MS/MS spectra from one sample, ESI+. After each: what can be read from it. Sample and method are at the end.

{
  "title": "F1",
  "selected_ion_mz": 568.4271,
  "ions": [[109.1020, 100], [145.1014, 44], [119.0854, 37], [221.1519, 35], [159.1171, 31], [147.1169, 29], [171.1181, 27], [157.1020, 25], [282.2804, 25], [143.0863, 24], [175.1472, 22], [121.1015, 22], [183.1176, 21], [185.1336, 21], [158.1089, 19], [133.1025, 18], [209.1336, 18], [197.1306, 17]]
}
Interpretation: Low-mass fragments fit 145.1014 C11H13+, 119.0854 C9H11+, 109.1020 C8H13+. It comes off at 10.8 min.

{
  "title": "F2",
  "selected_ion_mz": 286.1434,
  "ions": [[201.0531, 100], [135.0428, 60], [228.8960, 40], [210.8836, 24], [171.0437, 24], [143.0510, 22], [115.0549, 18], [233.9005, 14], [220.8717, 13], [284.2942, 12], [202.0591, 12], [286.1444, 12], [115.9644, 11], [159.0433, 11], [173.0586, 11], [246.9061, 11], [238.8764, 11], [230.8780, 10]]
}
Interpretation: The ion is C17H20NO3+. This scan alone may not settle the call. It comes off at 10.8 min.

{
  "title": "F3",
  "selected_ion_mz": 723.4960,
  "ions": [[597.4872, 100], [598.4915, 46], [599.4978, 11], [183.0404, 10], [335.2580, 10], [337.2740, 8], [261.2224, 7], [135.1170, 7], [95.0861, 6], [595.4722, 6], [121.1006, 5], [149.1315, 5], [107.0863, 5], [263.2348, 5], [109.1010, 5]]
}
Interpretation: Fragments: 337.2740 C21H37O3+, 335.2580 C21H35O3+, 261.2224 C18H29O+, 135.1170 C10H15+. Ion C41H72O8P+, likely [M+H]+ of C41H71O8P; structure open. It comes off at 10.8 min.

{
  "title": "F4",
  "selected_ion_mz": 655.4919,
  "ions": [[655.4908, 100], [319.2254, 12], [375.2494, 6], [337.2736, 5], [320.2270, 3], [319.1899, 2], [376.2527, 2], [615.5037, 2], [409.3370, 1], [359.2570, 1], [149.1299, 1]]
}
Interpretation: Main product ions: 359.2570 C21H36NaO3+, 319.2254 C18H32NaO3+. Ion C39H68NaO6+, likely [M+Na]+ of C39H68O6; structure open. It comes off at 10.9 min.

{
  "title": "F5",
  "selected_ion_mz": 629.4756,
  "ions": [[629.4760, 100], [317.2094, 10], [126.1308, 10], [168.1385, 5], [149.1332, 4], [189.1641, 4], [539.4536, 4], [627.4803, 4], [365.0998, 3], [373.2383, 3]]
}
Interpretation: The ion is C37H66NaO6+. This scan alone may not settle the call. It comes off at 10.9 min.

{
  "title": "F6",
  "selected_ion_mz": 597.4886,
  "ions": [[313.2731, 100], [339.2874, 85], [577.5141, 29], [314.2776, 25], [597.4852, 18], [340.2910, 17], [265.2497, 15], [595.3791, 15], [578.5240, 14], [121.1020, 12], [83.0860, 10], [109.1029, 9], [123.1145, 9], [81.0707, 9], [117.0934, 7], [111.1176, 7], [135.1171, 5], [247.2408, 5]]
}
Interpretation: Low-mass fragments fit 121.1020 C9H13+, 83.0860 C6H11+, 81.0707 C6H9+. It comes off at 11.0 min.

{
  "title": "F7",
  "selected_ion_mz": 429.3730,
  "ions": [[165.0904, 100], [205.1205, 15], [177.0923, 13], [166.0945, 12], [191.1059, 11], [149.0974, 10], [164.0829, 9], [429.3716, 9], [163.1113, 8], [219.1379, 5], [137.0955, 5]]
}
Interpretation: The ion is C29H49O2+. This scan alone may not settle the call. It comes off at 11.1 min.

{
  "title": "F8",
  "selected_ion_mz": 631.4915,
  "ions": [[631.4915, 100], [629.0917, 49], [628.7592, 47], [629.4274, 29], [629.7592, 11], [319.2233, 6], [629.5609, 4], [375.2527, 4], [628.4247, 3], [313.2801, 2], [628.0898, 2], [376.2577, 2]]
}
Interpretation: Tentative composition C37H68NaO6+. Some main peaks are unassigned, so the spectrum may be mixed. It comes off at 11.2 min.

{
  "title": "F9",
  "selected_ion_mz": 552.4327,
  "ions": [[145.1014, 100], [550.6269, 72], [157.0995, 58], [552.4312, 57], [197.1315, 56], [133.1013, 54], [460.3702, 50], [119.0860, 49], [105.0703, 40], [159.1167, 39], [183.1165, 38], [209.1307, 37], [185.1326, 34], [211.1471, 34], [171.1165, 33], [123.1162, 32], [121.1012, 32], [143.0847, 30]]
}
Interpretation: Low-mass fragments fit 145.1014 C11H13+, 133.1013 C10H13+, 119.0860 C9H11+. It comes off at 11.2 min.

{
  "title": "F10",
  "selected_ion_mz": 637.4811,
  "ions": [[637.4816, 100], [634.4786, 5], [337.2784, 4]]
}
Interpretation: Tentative composition C39H66NaO5+. This scan alone may not settle the call. It comes off at 11.2 min.

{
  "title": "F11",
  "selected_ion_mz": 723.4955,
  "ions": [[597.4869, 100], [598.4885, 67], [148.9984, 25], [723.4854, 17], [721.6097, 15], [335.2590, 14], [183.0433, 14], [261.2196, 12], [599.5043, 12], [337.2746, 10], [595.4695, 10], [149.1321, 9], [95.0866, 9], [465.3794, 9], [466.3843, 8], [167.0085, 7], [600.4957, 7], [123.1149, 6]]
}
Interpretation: Fragment formulas: 599.5043 C39H67O4+, 337.2746 C21H37O3+, 335.2590 C21H35O3+. Ion C41H72O8P+, likely [M+H]+ of C41H71O8P; structure open. It comes off at 11.3 min.

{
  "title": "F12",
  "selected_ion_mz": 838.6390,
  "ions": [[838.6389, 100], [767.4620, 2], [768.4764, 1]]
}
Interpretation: Tentative composition C46H89NNaO10+. This scan alone may not settle the call. It comes off at 11.3 min.

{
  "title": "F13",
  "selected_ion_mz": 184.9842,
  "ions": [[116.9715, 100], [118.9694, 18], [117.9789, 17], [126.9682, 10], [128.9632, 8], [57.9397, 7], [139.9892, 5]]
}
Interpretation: Likely inorganic or metal-containing ion. It comes off at 11.4 min.

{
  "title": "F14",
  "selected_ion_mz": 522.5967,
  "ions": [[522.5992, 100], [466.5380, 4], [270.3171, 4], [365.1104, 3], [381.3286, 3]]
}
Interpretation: The ion is C36H76N+. It comes off at 11.5 min.

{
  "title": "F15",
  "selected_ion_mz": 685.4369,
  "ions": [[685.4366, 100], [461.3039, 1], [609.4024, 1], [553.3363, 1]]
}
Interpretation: Tentative composition C42H63NaO4P+. This ion alone may not settle the call. It comes off at 11.8 min.

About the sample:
Source given for the study: food metagenome
MS platform: maXis
Study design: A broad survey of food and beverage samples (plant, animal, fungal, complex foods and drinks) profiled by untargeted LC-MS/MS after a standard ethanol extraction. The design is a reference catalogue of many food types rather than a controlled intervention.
Food category: food_source_plant
Setting: solid material, frozen
Extract: ethanol-water (19:1)
Method: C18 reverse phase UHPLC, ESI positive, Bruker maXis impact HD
Material: Carrots_raw
Project: GFOP - Food - Beverage - Data set 1
